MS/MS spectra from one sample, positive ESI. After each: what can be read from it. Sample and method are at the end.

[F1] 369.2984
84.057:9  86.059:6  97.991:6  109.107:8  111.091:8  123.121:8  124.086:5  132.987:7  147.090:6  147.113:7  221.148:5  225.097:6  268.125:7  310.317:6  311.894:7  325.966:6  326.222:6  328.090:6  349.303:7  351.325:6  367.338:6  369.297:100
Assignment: Best ion formula, uncertain: C22H41O4+. This scan alone may not settle the call. Elutes at 7.2 min.

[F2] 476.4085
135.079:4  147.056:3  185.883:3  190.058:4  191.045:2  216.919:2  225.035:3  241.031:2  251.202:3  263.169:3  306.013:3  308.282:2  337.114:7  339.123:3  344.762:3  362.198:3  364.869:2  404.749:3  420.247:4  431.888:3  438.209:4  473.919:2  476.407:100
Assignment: Composition C28H55NNaO3+; not identified further. Another ion of the same compound would help confirm this. Elutes at 8.2 min.

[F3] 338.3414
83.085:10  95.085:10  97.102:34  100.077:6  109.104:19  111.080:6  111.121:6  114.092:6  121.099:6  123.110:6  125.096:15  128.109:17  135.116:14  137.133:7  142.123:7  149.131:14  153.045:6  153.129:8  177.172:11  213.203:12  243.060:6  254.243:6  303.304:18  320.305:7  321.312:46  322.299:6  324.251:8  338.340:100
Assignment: Composition C22H44NO+; not identified further. Elutes at 8.3 min.

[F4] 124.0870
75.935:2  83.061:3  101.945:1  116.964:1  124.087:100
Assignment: Composition C6H10N3+; not identified further. Elutes at 8.0 min.

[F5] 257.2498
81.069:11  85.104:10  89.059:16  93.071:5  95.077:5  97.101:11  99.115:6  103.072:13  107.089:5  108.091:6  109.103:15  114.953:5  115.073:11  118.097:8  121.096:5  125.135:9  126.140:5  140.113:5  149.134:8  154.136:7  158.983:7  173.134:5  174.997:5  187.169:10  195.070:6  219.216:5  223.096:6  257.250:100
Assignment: Composition C16H33O2+; not identified further. This scan alone may not settle the call. Elutes at 7.5 min.

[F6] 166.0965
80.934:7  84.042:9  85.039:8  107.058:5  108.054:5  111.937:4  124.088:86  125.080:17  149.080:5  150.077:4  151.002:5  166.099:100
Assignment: Best ion formula, uncertain: C8H12N3O+. This scan alone may not settle the call. Elutes at 8.3 min.

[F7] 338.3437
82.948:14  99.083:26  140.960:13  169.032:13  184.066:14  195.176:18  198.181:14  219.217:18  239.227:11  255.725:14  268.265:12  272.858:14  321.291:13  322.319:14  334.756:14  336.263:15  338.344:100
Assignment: Best ion formula, uncertain: C22H44NO+. This scan alone may not settle the call. Elutes at 7.6 min.

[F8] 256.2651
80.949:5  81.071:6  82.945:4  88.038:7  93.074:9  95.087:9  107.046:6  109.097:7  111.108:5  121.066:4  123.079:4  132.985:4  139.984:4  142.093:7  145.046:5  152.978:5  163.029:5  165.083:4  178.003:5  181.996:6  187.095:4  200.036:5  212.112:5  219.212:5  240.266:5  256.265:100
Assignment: Best ion formula, uncertain: C16H34NO+. This scan alone may not settle the call. Elutes at 6.9 min.

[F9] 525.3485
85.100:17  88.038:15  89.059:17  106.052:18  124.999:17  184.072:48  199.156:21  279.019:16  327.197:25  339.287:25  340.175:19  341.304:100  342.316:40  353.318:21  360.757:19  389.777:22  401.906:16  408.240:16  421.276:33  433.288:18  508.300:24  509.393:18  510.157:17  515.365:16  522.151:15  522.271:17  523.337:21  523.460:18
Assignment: No confident match or formula. Elutes at 6.6 min.

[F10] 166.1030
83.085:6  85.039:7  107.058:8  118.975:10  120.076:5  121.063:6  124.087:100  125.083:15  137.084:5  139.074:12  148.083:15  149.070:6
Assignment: Unknown. Elutes at 8.4 min.

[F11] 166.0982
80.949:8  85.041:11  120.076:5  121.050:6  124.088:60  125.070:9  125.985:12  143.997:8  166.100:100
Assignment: Losses from the precursor: C2H2O to 124.088. Candidate ion formulas, none certain: C8H12N3O+ (51% of fragment height). Elutes at 7.3 min.

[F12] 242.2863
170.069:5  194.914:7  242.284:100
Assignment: Best ion formula, uncertain: C16H36N+. This scan alone may not settle the call. Elutes at 7.8 min.

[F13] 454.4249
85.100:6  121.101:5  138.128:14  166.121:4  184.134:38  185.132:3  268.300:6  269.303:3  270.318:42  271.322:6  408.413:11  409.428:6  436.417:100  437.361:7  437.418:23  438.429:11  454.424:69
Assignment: [M+H]+ of C28H55NO3; a weak lead is 10-(octadecylamino)-10-oxodecanoic acid, CCCCCCCCCCCCCCCCCCNC(=O)CCCCCCCCC(=O)O or something close to it. Likely class: Fatty Acyls. Elutes at 8.3 min.
Peak assignments: 85.100 C6H13+; 121.101 C9H13+; 138.128 C9H16N+; 166.121 C10H16NO+; 184.134 C10H18NO2+; 268.300 C18H38N+; 270.318 C18H40N+; 436.417 C28H54NO2+ loss of H2O; 454.424 C28H56NO3+ precursor
Candidates for C28H55NO3 [M+H]+, with the chance of each: 10-(octadecylamino)-10-oxodecanoic acid, CCCCCCCCCCCCCCCCCCNC(=O)CCCCCCCCC(=O)O, p=0.64; other, p=0.36

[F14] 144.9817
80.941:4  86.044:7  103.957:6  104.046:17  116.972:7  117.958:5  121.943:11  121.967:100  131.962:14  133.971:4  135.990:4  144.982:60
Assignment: Best ion formula, uncertain: C2H7ClO3P+. This scan alone may not settle the call. Some main peaks are unassigned, so the spectrum may be mixed. Elutes at 8.1 min.

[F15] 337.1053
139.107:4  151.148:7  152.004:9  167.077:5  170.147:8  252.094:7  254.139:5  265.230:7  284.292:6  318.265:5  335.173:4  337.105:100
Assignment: Best ion formula, uncertain: C18H18NaO5+. This scan alone may not settle the call. Elutes at 8.5 min.

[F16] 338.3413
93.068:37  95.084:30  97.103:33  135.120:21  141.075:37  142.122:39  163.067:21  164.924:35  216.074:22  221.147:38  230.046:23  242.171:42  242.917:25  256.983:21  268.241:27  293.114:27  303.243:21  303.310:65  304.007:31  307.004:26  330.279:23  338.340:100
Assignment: Best ion formula, uncertain: C22H44NO+. This scan alone may not settle the call. Elutes at 7.0 min.

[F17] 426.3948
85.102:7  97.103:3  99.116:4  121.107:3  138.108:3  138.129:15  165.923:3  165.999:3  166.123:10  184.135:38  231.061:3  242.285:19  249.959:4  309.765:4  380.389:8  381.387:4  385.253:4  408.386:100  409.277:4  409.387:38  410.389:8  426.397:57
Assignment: Composition C26H52NO3+; not identified further. This scan alone may not settle the call. Elutes at 7.7 min.
Peak assignments: 85.102 C6H13+; 138.129 C9H16N+; 166.123 C10H16NO+; 242.285 C16H36N+; 380.389 C25H50NO+ loss of CH2O2; 408.386 C26H50NO2+ loss of H2O; 426.397 C26H52NO3+ precursor

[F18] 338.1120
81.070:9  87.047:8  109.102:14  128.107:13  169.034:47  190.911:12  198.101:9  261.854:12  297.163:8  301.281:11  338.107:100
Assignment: Unknown. Elutes at 8.5 min.

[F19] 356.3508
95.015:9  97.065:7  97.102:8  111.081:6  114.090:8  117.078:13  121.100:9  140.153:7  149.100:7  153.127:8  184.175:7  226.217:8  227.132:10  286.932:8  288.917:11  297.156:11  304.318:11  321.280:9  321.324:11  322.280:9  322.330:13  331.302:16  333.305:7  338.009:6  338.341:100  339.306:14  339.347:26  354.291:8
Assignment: Ion C22H46NO2+, likely [M+H]+ of C22H45NO2; structure open. Elutes at 7.0 min.

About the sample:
MS platform: impact
Run type: blank
Method: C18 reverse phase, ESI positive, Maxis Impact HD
Data set: Malawi Legume Study
Accession: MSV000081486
